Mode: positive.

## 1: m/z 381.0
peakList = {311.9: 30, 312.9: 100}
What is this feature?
Likely inorganic or metal-containing ion. A better scan would help confirm this. Confidence 0.78. tR 31.1 min. Collision energy 35.

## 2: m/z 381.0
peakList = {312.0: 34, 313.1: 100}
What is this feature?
Likely inorganic or metal-containing ion. A better scan would help confirm this. Confidence 0.78. tR 31.2 min. Collision energy 35.

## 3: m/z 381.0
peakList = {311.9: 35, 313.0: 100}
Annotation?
Likely inorganic or metal-containing ion. A better scan would help confirm this. Confidence 0.78. tR 31.3 min. Collision energy 35.

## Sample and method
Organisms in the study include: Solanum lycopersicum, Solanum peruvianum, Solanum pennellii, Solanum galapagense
MS platform: LTQ-FT (Thermo Fisher Scientific)
Sample: cultivar: LA0372; organism: Solanum peruvianum; tissue: fruit
Data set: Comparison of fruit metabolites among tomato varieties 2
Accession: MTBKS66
